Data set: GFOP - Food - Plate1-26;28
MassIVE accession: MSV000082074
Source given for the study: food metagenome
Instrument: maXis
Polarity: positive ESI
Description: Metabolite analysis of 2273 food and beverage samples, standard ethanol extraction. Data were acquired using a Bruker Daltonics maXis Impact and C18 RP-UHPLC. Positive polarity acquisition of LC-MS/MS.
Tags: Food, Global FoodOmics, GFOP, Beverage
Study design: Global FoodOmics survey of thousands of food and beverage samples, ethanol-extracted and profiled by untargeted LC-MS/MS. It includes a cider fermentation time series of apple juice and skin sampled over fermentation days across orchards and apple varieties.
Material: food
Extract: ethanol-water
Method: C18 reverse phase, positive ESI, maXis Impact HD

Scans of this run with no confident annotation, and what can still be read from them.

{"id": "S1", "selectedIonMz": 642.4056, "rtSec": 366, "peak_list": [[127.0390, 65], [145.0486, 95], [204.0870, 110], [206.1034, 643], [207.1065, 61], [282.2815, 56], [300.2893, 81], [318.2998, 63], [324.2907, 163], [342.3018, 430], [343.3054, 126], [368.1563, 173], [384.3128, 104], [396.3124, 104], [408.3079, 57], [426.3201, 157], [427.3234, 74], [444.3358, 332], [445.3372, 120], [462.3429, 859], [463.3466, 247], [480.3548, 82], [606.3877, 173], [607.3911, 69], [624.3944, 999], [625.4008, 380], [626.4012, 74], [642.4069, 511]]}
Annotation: C30H60NO13+; most likely C30H59NO13 as [M+H]+. No structure assigned.
Chance of each structure for C30H59NO13 [M+H]+: CCCCCCCCCCCCCCC(O)C(O)C(N)C(O)C1OC(CO)C(OC2OC(CO)C(O)C(O)C2O)C(O)C1O: 14%; CCCCCCCCCCCCCCCC(O)C(N)C(O)C1(CO)OC(OC2C(CO)OC(O)C(O)C2O)C(O)C(O)C1O: 8%; CCCCCCCCCCCCCCC(O)C(O)C(CO)NCC1(O)OCC(O)C(OC2OC(CO)C(O)C(O)C2O)C1O: 6%; other: 72%
Fragment ions: m/z 127.0390 C6H7O3+; m/z 145.0486 C6H9O4+; m/z 204.0870 C8H14NO5+; m/z 206.1034 C8H16NO5+; m/z 300.2893 C18H38NO2+; m/z 318.2998 C18H40NO3+; m/z 324.2907 C20H38NO2+; m/z 342.3018 C20H40NO3+; m/z 368.1563 C14H26NO10+; m/z 384.3128 C22H42NO4+; m/z 462.3429 C24H48NO7+; m/z 480.3548 C24H50NO8+; m/z 606.3877 C30H56NO11+ (2 H2O lost); m/z 624.3944 C30H58NO12+ (H2O lost); m/z 642.4069 C30H60NO13+ (precursor)

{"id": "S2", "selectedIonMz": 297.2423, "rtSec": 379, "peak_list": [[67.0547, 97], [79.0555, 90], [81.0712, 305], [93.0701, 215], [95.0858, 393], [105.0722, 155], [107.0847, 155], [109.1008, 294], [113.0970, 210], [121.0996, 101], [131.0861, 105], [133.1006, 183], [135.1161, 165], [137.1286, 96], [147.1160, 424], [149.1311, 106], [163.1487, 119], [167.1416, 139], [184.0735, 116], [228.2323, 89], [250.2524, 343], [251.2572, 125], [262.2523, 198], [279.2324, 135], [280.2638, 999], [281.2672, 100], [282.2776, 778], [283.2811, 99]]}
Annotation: Composition C18H33O3+; not identified further.

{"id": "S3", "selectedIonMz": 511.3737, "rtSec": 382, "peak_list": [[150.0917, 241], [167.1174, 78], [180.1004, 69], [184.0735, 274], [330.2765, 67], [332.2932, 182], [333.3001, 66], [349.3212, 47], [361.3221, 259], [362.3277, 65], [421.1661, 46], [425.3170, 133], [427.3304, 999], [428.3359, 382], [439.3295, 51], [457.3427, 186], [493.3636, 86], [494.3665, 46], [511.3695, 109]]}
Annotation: Mass differences fit 3 H2O to 457.3427. Tentative formulas, best first: C28H51N2O6+ (90% of fragment height). The first would be C28H50N2O6 as [M+H]+. If C28H51N2O6+: assigned ions: 493.3636 C28H49N2O5+, 457.3427 C28H45N2O3+, 427.3304 C27H43N2O2+, 425.3170 C27H41N2O2+, 361.3221 C23H41N2O+, 349.3212 C22H41N2O+, 333.3001 C19H41O4+, 332.2932 C22H38NO+, 167.1174 C9H15N2O+, 150.0917 C9H12NO+.

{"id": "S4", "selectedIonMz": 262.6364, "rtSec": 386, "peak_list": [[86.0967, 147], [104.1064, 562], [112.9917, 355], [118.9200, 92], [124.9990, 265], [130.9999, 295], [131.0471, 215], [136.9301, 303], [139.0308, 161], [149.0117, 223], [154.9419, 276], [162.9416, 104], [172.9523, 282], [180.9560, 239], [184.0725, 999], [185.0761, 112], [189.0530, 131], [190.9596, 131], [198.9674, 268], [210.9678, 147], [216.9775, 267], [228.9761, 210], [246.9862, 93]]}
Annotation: Not annotated.

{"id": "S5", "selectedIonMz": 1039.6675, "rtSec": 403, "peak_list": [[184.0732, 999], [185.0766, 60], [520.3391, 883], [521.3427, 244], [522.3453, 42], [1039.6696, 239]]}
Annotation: Tentative composition C52H101N2O14P2+.

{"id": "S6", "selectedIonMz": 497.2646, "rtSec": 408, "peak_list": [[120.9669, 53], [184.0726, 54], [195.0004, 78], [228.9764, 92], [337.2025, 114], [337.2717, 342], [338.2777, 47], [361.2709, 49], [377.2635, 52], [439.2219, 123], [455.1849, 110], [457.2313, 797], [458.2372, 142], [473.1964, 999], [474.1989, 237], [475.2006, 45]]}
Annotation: Tentative composition C24H43NaO7P+. Another ion of the same compound would help confirm this.

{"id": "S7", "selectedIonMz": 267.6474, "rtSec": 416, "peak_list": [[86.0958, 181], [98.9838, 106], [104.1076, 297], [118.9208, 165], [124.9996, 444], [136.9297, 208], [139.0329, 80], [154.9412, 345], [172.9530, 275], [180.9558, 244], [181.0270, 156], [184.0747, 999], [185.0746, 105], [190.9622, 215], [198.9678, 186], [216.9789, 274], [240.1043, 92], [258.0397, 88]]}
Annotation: No annotation.

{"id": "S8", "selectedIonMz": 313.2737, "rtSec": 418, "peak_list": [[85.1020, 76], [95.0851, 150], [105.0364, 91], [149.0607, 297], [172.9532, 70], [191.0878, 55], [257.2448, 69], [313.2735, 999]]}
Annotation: Composition C19H37O3+; not identified further. Possibly formed in the source.

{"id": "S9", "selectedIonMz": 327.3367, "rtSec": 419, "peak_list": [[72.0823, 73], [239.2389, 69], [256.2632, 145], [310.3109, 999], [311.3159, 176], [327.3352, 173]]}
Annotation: C20H43N2O+; most likely C20H42N2O as [M+H]+. No structure assigned. Likely class: Fatty Acyls.
Chance of each structure for C20H42N2O [M+H]+: palmitoylputrescine, CCCCCCCCCCCCCCCC(=O)NCCCCN: 30%; N-(2-aminoethyl)octadecanamide, CCCCCCCCCCCCCCCCCC(=O)NCCN: 4%; other: 66%
Fragment ions: m/z 256.2632 C16H34NO+ (C4H9N lost); m/z 310.3109 C20H40NO+ (NH3 lost); m/z 327.3352 C20H43N2O+ (precursor)

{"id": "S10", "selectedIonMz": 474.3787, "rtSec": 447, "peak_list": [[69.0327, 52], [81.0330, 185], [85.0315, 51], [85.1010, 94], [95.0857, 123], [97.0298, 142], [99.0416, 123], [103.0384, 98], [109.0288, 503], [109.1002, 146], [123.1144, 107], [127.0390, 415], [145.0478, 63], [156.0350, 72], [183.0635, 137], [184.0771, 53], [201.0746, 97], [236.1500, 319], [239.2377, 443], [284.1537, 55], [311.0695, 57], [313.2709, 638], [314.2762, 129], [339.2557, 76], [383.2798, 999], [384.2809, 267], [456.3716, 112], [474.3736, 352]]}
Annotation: Tentative composition C26H52NO6+.

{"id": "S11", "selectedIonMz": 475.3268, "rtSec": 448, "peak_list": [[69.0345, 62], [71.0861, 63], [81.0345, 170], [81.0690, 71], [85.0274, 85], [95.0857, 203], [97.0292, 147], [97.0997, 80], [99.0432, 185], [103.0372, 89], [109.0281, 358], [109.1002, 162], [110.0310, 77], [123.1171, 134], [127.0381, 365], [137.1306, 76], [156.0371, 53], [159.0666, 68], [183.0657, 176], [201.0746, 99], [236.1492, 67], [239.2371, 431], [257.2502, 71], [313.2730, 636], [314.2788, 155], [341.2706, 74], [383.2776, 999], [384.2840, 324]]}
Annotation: Mass differences fit C6H10O5 to 313.2730. Fragments with one fitting formula: 123.1171 C9H15+, 97.0292 C5H5O2+, 95.0857 C7H11+, 81.0690 C6H9+, 71.0861 C5H11+.

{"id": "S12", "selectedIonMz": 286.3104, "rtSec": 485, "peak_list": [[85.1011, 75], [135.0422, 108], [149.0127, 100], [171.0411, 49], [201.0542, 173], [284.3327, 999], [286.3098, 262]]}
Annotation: Composition C18H40NO+; not identified further. A better scan would help confirm this. Much of the strong signal is not assigned to this ion.

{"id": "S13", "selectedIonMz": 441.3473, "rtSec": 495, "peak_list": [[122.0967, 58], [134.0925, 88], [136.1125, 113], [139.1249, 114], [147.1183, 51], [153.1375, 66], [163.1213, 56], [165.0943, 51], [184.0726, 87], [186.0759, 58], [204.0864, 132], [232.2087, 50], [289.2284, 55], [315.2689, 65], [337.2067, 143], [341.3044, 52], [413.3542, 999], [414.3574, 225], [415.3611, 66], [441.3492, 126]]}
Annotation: Tentative composition C28H45N2O2+.
Fragment ions: m/z 122.0967 C8H12N+; m/z 136.1125 C9H14N+; m/z 289.2284 C18H29N2O+; m/z 315.2689 C22H35O+; m/z 413.3542 C27H45N2O+ (CO lost); m/z 441.3492 C28H45N2O2+ (precursor)

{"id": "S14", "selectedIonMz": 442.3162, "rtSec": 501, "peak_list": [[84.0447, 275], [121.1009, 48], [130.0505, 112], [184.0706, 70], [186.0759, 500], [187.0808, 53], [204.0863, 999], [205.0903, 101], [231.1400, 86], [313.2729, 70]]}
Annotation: [M+H]+ of C24H43NO6; a weak lead is CCCCCCCCCCCCCCCC(=O)OCC(O)COC(=O)C1CCC(=O)N1 or something close to it. Likely class: Carboxylic acids and derivatives.
Chance of each structure for C24H43NO6 [M+H]+: CCCCCCCCCCCCCCCC(=O)OCC(O)COC(=O)C1CCC(=O)N1: 67%; other: 33%
Fragment ions: m/z 84.0447 C4H6NO+; m/z 121.1009 C9H13+; m/z 130.0505 C5H8NO3+; m/z 186.0759 C8H12NO4+; m/z 204.0863 C8H14NO5+; m/z 313.2729 C19H37O3+

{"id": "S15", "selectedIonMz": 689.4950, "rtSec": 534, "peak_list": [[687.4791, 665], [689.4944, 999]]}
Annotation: Tentative formulas, best first: C39H70NaO8+ (100% of fragment height).

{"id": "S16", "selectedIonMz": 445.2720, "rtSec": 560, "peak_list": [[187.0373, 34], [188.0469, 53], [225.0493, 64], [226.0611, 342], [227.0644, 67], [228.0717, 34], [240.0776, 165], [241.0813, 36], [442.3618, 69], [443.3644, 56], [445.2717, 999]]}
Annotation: Tentative formulas, best first: C22H41N2O5S+ (82% of fragment height).

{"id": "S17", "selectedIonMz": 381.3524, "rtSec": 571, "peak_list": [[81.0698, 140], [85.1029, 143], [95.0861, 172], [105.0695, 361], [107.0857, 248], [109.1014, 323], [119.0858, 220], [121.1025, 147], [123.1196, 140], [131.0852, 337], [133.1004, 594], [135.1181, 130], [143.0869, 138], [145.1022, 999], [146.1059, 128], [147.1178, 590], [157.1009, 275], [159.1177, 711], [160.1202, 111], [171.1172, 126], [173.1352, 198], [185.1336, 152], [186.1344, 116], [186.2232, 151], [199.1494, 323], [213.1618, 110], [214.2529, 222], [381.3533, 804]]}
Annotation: Composition C28H45+; not identified further.
Fragment ions: m/z 81.0698 C6H9+; m/z 95.0861 C7H11+; m/z 105.0695 C8H9+; m/z 107.0857 C8H11+; m/z 109.1014 C8H13+; m/z 119.0858 C9H11+; m/z 131.0852 C10H11+; m/z 133.1004 C10H13+; m/z 147.1178 C11H15+; m/z 157.1009 C12H13+; m/z 159.1177 C12H15+; m/z 171.1172 C13H15+; m/z 185.1336 C14H17+; m/z 381.3533 C28H45+ (precursor)

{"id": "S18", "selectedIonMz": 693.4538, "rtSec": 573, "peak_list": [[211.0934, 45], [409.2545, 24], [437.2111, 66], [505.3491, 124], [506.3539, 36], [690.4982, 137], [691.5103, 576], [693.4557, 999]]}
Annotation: Composition C37H66NaO10+; not identified further. A better scan would help confirm this.

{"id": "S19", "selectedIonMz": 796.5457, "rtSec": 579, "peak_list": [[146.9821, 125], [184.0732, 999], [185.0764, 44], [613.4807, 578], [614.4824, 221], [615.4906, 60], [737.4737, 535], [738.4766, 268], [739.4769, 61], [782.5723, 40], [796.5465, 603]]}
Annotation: Tentative composition C42H80NNaO9P+.
Fragment ions: m/z 146.9821 C2H5NaO4P+; m/z 737.4737 C39H71NaO9P+ (C3H9N lost); m/z 738.4766 C39H72NaO9P+•; m/z 796.5465 C42H80NNaO9P+ (precursor)
